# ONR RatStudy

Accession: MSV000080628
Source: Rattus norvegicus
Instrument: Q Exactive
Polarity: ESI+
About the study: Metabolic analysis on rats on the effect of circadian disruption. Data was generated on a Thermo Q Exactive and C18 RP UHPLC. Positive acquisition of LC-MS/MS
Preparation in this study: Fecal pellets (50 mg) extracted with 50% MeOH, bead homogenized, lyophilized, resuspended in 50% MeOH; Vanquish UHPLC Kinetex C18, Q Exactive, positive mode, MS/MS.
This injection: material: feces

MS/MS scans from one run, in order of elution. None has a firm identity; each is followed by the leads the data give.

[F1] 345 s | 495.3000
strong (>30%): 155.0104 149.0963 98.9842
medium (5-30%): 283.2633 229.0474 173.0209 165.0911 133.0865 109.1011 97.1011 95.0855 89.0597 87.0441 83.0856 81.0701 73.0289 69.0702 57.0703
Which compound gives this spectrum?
Low-mass fragments fit 133.0865 C6H13O3+, 109.1011 C8H13+, 97.1011 C7H13+, 95.0855 C7H11+, 89.0597 C4H9O2+, 87.0441 C4H7O2+, 83.0856 C6H11+, 81.0701 C6H9+, 73.0289 C3H5O2+, 69.0702 C5H9+, 57.0703 C4H9+. No formula scored well. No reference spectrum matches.

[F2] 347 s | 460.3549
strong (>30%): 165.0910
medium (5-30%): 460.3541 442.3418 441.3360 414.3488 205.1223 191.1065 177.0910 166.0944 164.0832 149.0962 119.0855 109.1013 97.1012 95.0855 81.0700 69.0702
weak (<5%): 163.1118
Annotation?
Formula candidates: C25H51NO4P+ (94% of fragment height); C27H46N3O3+ (94% of fragment height). If right, neutral C25H50NO4P, [M+H]+. If C25H51NO4P+: assigned ions: 442.3418 C25H49NO3P+, 163.1118 C11H15O+, 149.0962 C10H13O+, 119.0855 C9H11+, 109.1013 C8H13+, 97.1012 C7H13+, 95.0855 C7H11+, 81.0700 C6H9+, 69.0702 C5H9+. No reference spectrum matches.

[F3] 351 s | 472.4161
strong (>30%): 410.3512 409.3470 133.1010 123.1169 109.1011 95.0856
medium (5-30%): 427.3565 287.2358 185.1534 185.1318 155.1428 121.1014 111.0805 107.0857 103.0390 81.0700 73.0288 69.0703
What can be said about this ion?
Neutral losses: C2H7N to 427.3565. Formula candidates: C31H54NO2+ (89% of fragment height). If right, neutral C31H53NO2, [M+H]+. If C31H54NO2+: fragments: 427.3565 C29H47O2+, 409.3470 C29H45O+, 287.2358 C20H31O+, 185.1534 C11H21O2+, 185.1318 C14H17+, 155.1428 C10H19O+, 133.1010 C10H13+, 123.1169 C9H15+, 111.0805 C7H11O+, 109.1011 C8H13+, 107.0857 C8H11+, 95.0856 C7H11+, 81.0700 C6H9+, 73.0288 C3H5O2+, 69.0703 C5H9+. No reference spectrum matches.

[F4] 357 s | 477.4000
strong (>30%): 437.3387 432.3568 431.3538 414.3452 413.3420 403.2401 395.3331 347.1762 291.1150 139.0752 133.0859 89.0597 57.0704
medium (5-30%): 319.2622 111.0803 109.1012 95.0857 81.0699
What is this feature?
Low-mass fragments fit 109.1012 C8H13+, 95.0857 C7H11+, 89.0597 C4H9O2+, 81.0699 C6H9+, 57.0704 C4H9+. No formula scored well. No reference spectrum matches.

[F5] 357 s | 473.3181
strong (>30%): 417.2554 [C25H38O3P+] 361.1927 [C21H30O3P+] 305.1290 [C17H22O3P+]
medium (5-30%): 418.2595 362.1957 249.0673 [C13H14O3P+] 155.1433 109.1015 [C8H13+] 103.0389 95.0858 [C7H11+] 89.0598 87.0441 81.0701 [C6H9+] 73.0286 57.0704 [C4H9+]
weak (<5%): 473.3195 [C29H46O3P+ (precursor)] 306.1320 171.0141
Identity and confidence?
Likely formula C29H45O3P ([M+H]+, ion C29H46O3P+).
Ranked candidates for C29H45O3P [M+H]+: CC(C)(C)c1ccc(OP(C)(=O)Oc2ccc(C(C)(C)C)cc2C(C)(C)C)c(C(C)(C)C)c1, p=0.25; bis(2,4-ditert-butylphenyl) methyl phosphite, COP(Oc1ccc(C(C)(C)C)cc1C(C)(C)C)Oc1ccc(C(C)(C)C)cc1C(C)(C)C, p=0.14; Cc1cc(C(C)(C)C)c(OP(O)Oc2ccc(C(C)(C)C)cc2C(C)(C)C)c(C(C)(C)C)c1, p=0.11; not listed, p=0.50

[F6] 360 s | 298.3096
strong (>30%): 298.3102 [C19H40NO+ (precursor)]
medium (5-30%): 282.2788 [C18H36NO+] 87.0443 71.0859 [C5H11+] 57.0704 [C4H9+]
weak (<5%): 286.9744 217.9466 163.9953 135.1425 95.0855 [C7H11+] 85.1013 [C6H13+] 81.0699 [C6H9+] 74.0602 [C3H8NO+]
Identity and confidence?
Likely formula C19H39NO ([M+H]+, ion C19H40NO+). A better scan would help confirm this.
Ranked candidates for C19H39NO [M+H]+: Tridemorph, CCCCCCCCCCCCCN1CC(C)OC(C)C1, p=0.06; Hexadecanoic acid propylamide, CCCCCCCCCCCCCCCC(=O)NCCC, p=0.04; not listed, p=0.90

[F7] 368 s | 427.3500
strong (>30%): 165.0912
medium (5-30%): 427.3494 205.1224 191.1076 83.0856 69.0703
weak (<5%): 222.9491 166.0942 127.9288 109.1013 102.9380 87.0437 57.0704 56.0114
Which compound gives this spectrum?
Low-mass fragments fit 83.0856 C6H11+, 69.0703 C5H9+. Formula candidates: C24H47N2O4+ (80% of fragment height). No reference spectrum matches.

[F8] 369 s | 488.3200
strong (>30%): 391.3424 [C22H47O5+] 133.0857 [C6H13O3+] 89.0596 [C4H9O2+]
medium (5-30%): 195.1223 [C8H19O5+] 177.1124 [C8H17O4+] 151.8721 126.9107 87.0443 [C4H7O2+] 85.1009 [C6H13+] 73.0285 [C3H5O2+] 71.0858 [C5H11+] 57.0704 [C4H9+]
weak (<5%): 73.8742
Identity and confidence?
[M+NH4]+ of C22H46O8S; a weak lead is CCCCCCCCCCCCCCOCCOCCOCCOCCOS(=O)(=O)O or something close to it.
Ranked candidates for C22H46O8S [M+NH4]+: CCCCCCCCCCCCCCOCCOCCOCCOCCOS(=O)(=O)O, p=0.63; not listed, p=0.37

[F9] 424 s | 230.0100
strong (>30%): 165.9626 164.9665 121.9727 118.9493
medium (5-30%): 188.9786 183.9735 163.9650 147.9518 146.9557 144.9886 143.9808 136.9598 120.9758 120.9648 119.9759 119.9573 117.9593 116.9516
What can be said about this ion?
Reads as inorganic or metal-containing ion.

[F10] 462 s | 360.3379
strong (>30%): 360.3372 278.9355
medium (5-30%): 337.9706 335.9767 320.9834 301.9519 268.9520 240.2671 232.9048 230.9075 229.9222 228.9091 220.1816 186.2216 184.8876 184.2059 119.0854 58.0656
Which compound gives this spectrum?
Low-mass fragments fit 119.0854 C9H11+, 58.0656 C3H8N+. No formula scored well. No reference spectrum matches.

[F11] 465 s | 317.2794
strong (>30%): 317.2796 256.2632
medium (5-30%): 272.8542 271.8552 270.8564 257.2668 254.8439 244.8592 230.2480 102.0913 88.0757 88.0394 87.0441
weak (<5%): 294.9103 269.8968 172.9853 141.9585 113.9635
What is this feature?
Low-mass fragments fit 88.0757 C4H10NO+, 88.0394 C3H6NO2+, 87.0441 C4H7O2+. Formula candidates: C17H37N2O3+ (43% of fragment height). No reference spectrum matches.

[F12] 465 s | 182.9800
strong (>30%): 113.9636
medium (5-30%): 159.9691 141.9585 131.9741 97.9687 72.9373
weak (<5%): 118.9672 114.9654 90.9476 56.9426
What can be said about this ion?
Reads as inorganic or metal-containing ion.

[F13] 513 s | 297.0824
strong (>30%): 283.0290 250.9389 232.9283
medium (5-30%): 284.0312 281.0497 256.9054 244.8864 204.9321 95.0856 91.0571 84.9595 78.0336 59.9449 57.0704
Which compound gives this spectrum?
Low-mass fragments fit 95.0856 C7H11+, 78.0336 C5H4N+, 57.0704 C4H9+. No formula scored well. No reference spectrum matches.
